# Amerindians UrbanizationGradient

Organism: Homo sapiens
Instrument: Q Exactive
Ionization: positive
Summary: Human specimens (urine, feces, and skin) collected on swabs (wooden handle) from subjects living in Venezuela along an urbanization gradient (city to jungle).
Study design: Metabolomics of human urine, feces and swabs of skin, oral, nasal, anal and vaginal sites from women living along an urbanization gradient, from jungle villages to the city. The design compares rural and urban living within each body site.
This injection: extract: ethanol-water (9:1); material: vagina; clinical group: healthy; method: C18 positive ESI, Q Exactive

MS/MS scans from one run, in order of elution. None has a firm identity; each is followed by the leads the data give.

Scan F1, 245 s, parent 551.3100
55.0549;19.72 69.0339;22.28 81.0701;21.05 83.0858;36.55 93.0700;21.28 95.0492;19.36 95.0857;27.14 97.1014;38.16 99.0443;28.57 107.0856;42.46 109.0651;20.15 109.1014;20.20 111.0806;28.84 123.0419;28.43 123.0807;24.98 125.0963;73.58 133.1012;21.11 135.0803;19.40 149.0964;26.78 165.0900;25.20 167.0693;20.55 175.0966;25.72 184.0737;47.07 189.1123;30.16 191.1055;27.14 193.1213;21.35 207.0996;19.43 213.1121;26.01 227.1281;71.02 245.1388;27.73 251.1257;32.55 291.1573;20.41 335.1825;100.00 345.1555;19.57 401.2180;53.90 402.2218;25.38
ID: Low-mass fragments fit 109.1014 C8H13+, 107.0856 C8H11+, 97.1014 C7H13+, 95.0857 C7H11+, 93.0700 C7H9+, 83.0858 C6H11+, 81.0701 C6H9+, 55.0549 C4H7+.

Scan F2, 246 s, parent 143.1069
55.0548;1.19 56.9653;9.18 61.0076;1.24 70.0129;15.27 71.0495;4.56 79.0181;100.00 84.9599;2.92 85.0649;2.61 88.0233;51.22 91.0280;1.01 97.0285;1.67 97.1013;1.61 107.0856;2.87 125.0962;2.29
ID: Ion C8H15O2+, likely [M+H]+ of C8H14O2; structure open. Much of the strong signal is not assigned to this ion.

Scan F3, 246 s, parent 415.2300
55.0548;17.68 [C4H7+] 67.0547;14.07 [C5H7+] 69.0340;10.80 [C4H5O+] 69.0703;11.13 [C5H9+] 71.0495;28.74 [C4H7O+] 81.0701;25.73 [C6H9+] 83.0858;21.70 [C6H11+] 85.0651;11.38 [C5H9O+] 93.0700;21.90 [C7H9+] 95.0491;12.20 [C6H7O+] 95.0858;19.42 [C7H11+] 97.0648;11.91 [C6H9O+] 97.1013;56.64 [C7H13+] 99.0442;100.00 [C5H7O2+] 101.0600;16.00 [C5H9O2+] 107.0856;33.79 [C8H11+] 109.0649;15.28 [C7H9O+] 109.1013;20.92 [C8H13+] 111.0803;15.32 [C7H11O+] 119.0856;13.71 [C9H11+] 121.1012;19.20 123.0805;17.54 125.0962;75.88 133.1012;17.42 135.0808;16.02 [C9H11O+] 145.1013;11.08 [C11H13+] 147.1167;13.60 [C11H15+] 149.0962;14.89 [C10H13O+] 151.1124;13.48 [C10H15O+] 153.0911;15.11 [C9H13O2+] 167.1067;13.12 [C10H15O2+] 169.0865;11.38 [C9H13O3+] 189.1123;39.82 [C9H17O4+] 209.1174;23.45 [C12H17O3+] 227.1281;31.45 [C12H19O4+] 379.2512;14.43
ID: Tentative composition C21H35O8+. A better scan would help confirm this.

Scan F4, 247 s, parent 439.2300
55.0548;4.35 [C4H7+] 67.0547;4.53 [C5H7+] 69.0703;4.76 [C5H9+] 81.0702;7.50 [C6H9+] 83.0858;10.61 [C6H11+] 93.0700;8.01 [C7H9+] 95.0489;4.30 [C6H7O+] 95.0857;9.64 [C7H11+] 97.0648;4.19 [C6H9O+] 97.1012;5.21 [C7H13+] 99.0441;5.48 [C5H7O2+] 105.0698;3.41 [C8H9+] 107.0857;10.02 [C8H11+] 109.0649;4.84 [C7H9O+] 109.1014;5.45 [C8H13+] 111.0806;7.21 [C7H11O+] 119.0857;4.53 [C9H11+] 121.1014;8.04 123.0803;4.09 125.0962;10.42 127.0751;3.47 [C7H11O2+] 131.0854;4.60 [C10H11+] 133.1009;4.02 135.0806;4.79 [C9H11O+] 135.1169;5.33 [C10H15+] 145.1013;6.06 [C11H13+] 147.1165;3.43 [C11H15+] 149.0962;8.84 [C10H13O+] 153.0909;3.98 [C9H13O2+] 163.1118;11.42 [C11H15O+] 175.0962;4.07 [C8H15O4+] 195.0995;3.43 [C9H16NaO3+] 209.1158;5.98 [C10H18NaO3+] 213.1118;9.31 [C11H17O4+] 227.1279;13.83 [C12H19O4+] 439.2291;100.00 [C21H36NaO8+ (precursor)]
ID: Tentative composition C21H36NaO8+. A better scan would help confirm this.

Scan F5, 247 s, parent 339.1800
81.0702;9.09 [C6H9+] 83.0494;5.89 [C5H7O+] 93.0700;8.80 [C7H9+] 95.0494;5.45 [C6H7O+] 95.0857;9.35 [C7H11+] 97.0650;5.16 [C6H9O+] 99.0444;8.33 [C5H7O2+] 99.0806;5.82 [C6H11O+] 105.0702;5.10 [C8H9+] 107.0492;41.70 [C7H7O+] 107.0857;11.44 [C8H11+] 108.0526;5.36 109.0649;6.12 [C7H9O+] 109.1013;7.64 [C8H13+] 111.0804;8.04 [C7H11O+] 121.1016;6.81 123.0807;8.37 125.0965;9.23 127.1120;5.30 [C8H15O+] 133.0650;7.55 [C9H9O+] 133.1013;10.74 135.0806;4.66 [C9H11O+] 135.1172;4.62 [C10H15+] 139.1119;4.61 [C9H15O+] 145.1011;5.29 [C11H13+] 147.1173;4.61 [C11H15+] 149.0962;5.28 [C10H13O+] 151.0753;8.27 [C9H11O2+] 151.1117;5.77 [C10H15O+] 153.0913;8.10 [C9H13O2+] 167.1070;5.44 [C10H15O2+] 169.0862;5.11 [C9H13O3+] 287.1648;5.06 303.1954;8.61 321.2054;4.90 339.1789;100.00 [C16H28NaO6+ (precursor)]
ID: Tentative composition C16H28NaO6+. This ion alone may not settle the call.

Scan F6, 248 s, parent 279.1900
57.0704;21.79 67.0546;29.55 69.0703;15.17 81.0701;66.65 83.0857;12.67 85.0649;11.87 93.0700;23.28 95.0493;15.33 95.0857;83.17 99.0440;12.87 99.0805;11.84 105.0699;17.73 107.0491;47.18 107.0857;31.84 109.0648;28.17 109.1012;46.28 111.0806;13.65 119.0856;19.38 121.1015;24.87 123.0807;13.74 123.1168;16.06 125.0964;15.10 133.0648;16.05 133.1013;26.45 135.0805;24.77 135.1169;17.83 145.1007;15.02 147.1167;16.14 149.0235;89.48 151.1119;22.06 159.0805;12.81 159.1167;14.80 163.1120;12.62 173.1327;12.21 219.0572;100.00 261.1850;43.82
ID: Low-mass fragments fit 173.1327 C13H17+, 159.1167 C12H15+, 147.1167 C11H15+, 135.1169 C10H15+, 123.1168 C9H15+, 119.0856 C9H11+, 109.1012 C8H13+, 107.0857 C8H11+, 105.0699 C8H9+, 95.0857 C7H11+, 93.0700 C7H9+, 83.0857 C6H11+, 81.0701 C6H9+, 69.0703 C5H9+, 67.0546 C5H7+, 57.0704 C4H9+.

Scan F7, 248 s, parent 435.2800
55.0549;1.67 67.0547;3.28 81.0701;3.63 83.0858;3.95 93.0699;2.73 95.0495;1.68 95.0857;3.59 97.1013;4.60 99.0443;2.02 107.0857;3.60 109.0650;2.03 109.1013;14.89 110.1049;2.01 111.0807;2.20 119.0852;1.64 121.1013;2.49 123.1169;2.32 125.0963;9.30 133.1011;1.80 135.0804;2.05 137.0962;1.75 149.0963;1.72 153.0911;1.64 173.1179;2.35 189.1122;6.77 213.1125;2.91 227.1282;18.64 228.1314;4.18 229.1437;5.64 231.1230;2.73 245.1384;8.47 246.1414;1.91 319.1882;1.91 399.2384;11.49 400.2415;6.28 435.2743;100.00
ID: Losses from the precursor: H2O + NH3 to 400.2415. Low-mass fragments fit 123.1169 C9H15+, 119.0852 C9H11+, 109.1013 C8H13+, 107.0857 C8H11+, 97.1013 C7H13+, 95.0857 C7H11+, 93.0699 C7H9+, 83.0858 C6H11+, 81.0701 C6H9+, 67.0547 C5H7+, 55.0549 C4H7+.

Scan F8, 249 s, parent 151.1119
57.0704;18.47 [C4H9+ loss of C6H6O] 67.0546;12.12 [C5H7+ loss of C5H8O] 69.0339;6.05 [C4H5O+ loss of C6H10] 79.0182;10.69 [C5H3O+ loss of C5H12] 79.0545;7.42 [C6H7+ loss of C4H8O] 81.0337;42.43 [C5H5O+ loss of C5H10] 81.0702;20.67 [C6H9+ loss of C4H6O] 85.0650;6.75 [C5H9O+ loss of C5H6] 87.0042;57.57 88.0043;10.50 88.0233;54.05 91.0544;19.93 [C7H7+ loss of C3H8O] 93.0700;22.90 [C7H9+ loss of C3H6O] 95.0493;44.87 [C6H7O+ loss of C4H8] 95.0857;20.75 [C7H11+ loss of C3H4O] 96.0094;8.48 97.0098;5.72 97.0285;19.58 100.0245;14.92 105.0035;8.47 105.0337;65.58 105.0700;20.73 [C8H9+ loss of C2H6O] 107.0857;12.66 [C8H11+ loss of C2H4O] 109.0649;22.31 [C7H9O+ loss of C3H6] 109.1013;9.01 [C8H13+ loss of C2H2O] 110.0202;4.81 113.9640;17.63 118.0350;5.38 123.0806;35.57 123.1170;5.63 [C9H15+ loss of CO] 128.0194;26.78 131.9745;7.29 133.0650;32.01 133.1016;10.74 146.0303;6.52 151.1120;100.00 [C10H15O+ (precursor)]
ID: Composition C10H15O+; not identified further.

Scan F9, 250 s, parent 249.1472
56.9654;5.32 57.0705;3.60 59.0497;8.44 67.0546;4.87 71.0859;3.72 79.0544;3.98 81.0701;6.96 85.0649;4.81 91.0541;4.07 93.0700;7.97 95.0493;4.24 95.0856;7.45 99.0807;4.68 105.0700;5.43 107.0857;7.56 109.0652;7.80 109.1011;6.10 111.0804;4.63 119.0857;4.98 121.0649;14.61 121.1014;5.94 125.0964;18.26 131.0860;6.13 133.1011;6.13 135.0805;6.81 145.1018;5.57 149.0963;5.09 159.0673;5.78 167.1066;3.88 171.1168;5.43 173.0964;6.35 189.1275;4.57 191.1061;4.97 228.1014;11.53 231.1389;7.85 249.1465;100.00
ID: Losses from the precursor: C2H4O2 to 189.1275. Low-mass fragments fit 171.1168 C13H15+, 131.0860 C10H11+, 119.0857 C9H11+, 109.1011 C8H13+, 107.0857 C8H11+, 105.0700 C8H9+, 95.0856 C7H11+, 93.0700 C7H9+, 91.0541 C7H7+, 81.0701 C6H9+, 79.0544 C6H7+, 71.0859 C5H11+, 67.0546 C5H7+, 59.0497 C3H7O+, 57.0705 C4H9+.

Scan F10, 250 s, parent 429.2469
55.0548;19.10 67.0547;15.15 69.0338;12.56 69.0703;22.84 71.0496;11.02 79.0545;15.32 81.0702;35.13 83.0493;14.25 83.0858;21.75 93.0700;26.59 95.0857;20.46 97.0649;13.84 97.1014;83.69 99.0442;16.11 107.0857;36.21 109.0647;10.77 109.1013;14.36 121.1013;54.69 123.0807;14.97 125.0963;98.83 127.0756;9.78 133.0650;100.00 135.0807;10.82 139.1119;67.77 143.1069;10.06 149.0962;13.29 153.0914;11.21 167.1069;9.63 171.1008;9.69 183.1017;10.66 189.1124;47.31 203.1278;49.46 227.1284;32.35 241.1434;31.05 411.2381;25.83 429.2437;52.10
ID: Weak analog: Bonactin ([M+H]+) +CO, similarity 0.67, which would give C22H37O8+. Tentative formulas, best first: C22H37O8+, score 0.62. If C22H37O8+: fragment formulas: 411.2381 C22H35O7+, 241.1434 C13H21O4+, 227.1284 C12H19O4+, 203.1278 C10H19O4+, 189.1124 C9H17O4+, 183.1017 C10H15O3+, 171.1008 C9H15O3+, 167.1069 C10H15O2+, 153.0914 C9H13O2+, 149.0962 C10H13O+, 143.1069 C8H15O2+, 139.1119 C9H15O+, 135.0807 C9H11O+, 133.0650 C9H9O+, 127.0756 C7H11O2+, 109.1013 C8H13+, 109.0647 C7H9O+, 107.0857 C8H11+, 99.0442 C5H7O2+, 97.1014 C7H13+, 97.0649 C6H9O+, 95.0857 C7H11+, 93.0700 C7H9+, 83.0858 C6H11+, 83.0493 C5H7O+, 81.0702 C6H9+, 79.0545 C6H7+, 71.0496 C4H7O+, 69.0703 C5H9+, 69.0338 C4H5O+, 67.0547 C5H7+, 55.0548 C4H7+. Losses from the precursor: H2O to 411.2381.

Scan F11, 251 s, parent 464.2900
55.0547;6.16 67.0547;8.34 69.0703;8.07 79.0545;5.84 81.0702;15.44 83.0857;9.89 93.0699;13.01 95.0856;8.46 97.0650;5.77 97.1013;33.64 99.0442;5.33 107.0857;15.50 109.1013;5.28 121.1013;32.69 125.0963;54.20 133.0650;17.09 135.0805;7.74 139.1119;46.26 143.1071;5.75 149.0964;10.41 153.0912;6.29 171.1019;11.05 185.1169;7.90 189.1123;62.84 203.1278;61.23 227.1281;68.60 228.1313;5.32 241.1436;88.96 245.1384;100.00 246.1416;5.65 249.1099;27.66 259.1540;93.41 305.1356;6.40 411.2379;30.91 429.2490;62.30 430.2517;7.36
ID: Low-mass fragments fit 109.1013 C8H13+, 107.0857 C8H11+, 97.1013 C7H13+, 95.0856 C7H11+, 93.0699 C7H9+, 83.0857 C6H11+, 81.0702 C6H9+, 79.0545 C6H7+, 69.0703 C5H9+, 67.0547 C5H7+, 55.0547 C4H7+.

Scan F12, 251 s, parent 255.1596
57.0704;11.36 [C4H9+] 67.0546;2.99 69.0704;3.11 81.0701;5.45 [C6H9+] 83.0858;4.89 [C6H11+] 93.0700;4.97 [C7H9+] 95.0856;9.65 [C7H11+] 97.1012;2.87 99.0804;2.70 107.0856;6.90 [C8H11+] 109.0647;2.87 109.1013;21.26 [C8H13+] 111.0807;5.45 [C7H11O+] 113.0960;3.86 121.1014;4.23 123.0807;2.75 123.1168;4.05 [C9H15+] 125.0962;6.29 133.1012;2.60 135.0804;5.22 [C9H11O+] 135.1167;4.57 [C10H15+] 137.0962;7.01 [C9H13O+] 139.0755;14.25 [C8H11O2+] 149.1327;11.27 [C11H17+] 151.1483;12.60 [C11H19+] 153.0911;3.24 167.1432;9.38 [C11H19O+ loss of C3H4O3] 175.1480;2.68 191.1434;6.30 [C13H19O+ loss of CH2O2 + H2O] 193.1591;4.09 [C13H21O+ loss of CH2O3] 195.1381;100.00 [C12H19O2+ loss of C2H4O2] 196.1417;4.94 219.1751;2.62 237.1487;4.10 [C14H21O3+ loss of H2O] 237.1849;4.24 255.1582;10.14 [C14H23O4+ (precursor)]
ID: Ion C14H23O4+, likely [M+H]+ of C14H22O4; structure open.

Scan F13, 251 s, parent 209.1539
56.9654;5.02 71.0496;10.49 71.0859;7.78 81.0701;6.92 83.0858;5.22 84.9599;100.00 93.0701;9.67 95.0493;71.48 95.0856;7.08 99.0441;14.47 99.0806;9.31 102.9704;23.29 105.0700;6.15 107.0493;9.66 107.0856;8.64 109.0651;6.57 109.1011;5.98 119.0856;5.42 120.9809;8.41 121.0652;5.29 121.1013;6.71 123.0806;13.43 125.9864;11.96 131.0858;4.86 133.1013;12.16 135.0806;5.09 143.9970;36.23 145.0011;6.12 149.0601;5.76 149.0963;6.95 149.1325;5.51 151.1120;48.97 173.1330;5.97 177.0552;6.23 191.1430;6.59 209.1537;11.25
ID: Ion C13H21O2+, likely [M+H]+ of C13H20O2; structure open.

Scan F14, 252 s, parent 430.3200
59.0497;14.59 [C3H7O+] 71.0495;15.42 [C4H7O+] 81.0701;24.30 [C6H9+] 83.0494;12.23 [C5H7O+] 83.0858;15.77 [C6H11+] 85.0650;17.63 [C5H9O+] 93.0701;23.32 [C7H9+] 95.0857;15.58 [C7H11+] 97.0647;12.42 [C6H9O+] 97.1013;30.22 [C7H13+] 99.0441;23.18 [C5H7O2+] 99.0806;12.65 [C6H11O+] 107.0857;32.76 [C8H11+] 109.1012;18.71 [C8H13+] 121.1014;26.25 123.0805;20.76 125.0962;100.00 127.1118;25.15 [C8H15O+] 133.0650;19.81 [C9H9O+] 133.1012;21.67 139.1118;20.46 [C9H15O+] 143.1069;18.33 [C8H15O2+] 149.0961;14.60 [C10H13O+] 151.1123;15.60 [C10H15O+] 155.1068;22.13 [C9H15O2+] 163.1118;12.57 [C11H15O+] 165.1275;14.45 [C11H17O+] 183.1380;13.34 [C11H19O2+] 189.1123;17.16 [C9H17O4+] 189.1279;13.94 [C13H17O+] 209.1537;16.82 [C13H21O2+] 221.1539;17.09 [C14H21O2+] 295.2260;22.53 [C18H31O3+] 359.2588;18.86 [C23H35O3+ loss of H9NO3] 377.2694;49.83 [C23H37O4+ loss of 2 H2O + NH3] 395.2808;42.55 [C23H39O5+ loss of H2O + NH3]
ID: Ion C23H44NO6+, likely [M+NH4]+ of C23H40O6; structure open. A better scan would help confirm this.

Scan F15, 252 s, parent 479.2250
59.0496;10.05 [C3H7O+] 71.0494;2.58 [C4H7O+] 81.0701;3.45 [C6H9+] 83.0494;4.78 [C5H7O+] 85.0650;3.42 [C5H9O+] 93.0700;4.14 [C7H9+] 95.0490;2.89 [C6H7O+] 95.0857;4.69 [C7H11+] 99.0442;4.35 [C5H7O2+] 99.0802;2.63 [C6H11O+] 105.0697;2.90 [C8H9+] 107.0856;5.88 [C8H11+] 109.0652;4.82 [C7H9O+] 109.1015;3.91 [C8H13+] 121.1013;5.14 123.0807;4.67 125.0961;10.81 127.0755;3.30 [C7H11O2+] 127.1113;3.34 [C8H15O+] 131.0852;2.66 [C10H11+] 133.1012;4.67 135.0805;3.26 [C9H11O+] 143.1065;2.90 [C8H15O2+] 147.1169;3.47 [C11H15+] 149.0966;3.53 [C10H13O+] 151.1115;3.28 [C10H15O+] 153.0912;4.34 [C9H13O2+] 155.1064;3.05 [C9H15O2+] 161.0958;2.55 [C11H13O+] 163.1115;2.73 [C11H15O+] 165.0911;3.18 [C10H13O2+] 167.1065;2.88 [C10H15O2+] 173.1323;2.54 [C13H17+] 189.1273;2.51 [C13H17O+] 249.1108;4.85 479.2237;100.00 [C23H36NaO9+ (precursor)]
ID: Ion C23H36NaO9+, likely [M+Na]+ of C23H36O9; structure open. A better scan would help confirm this.
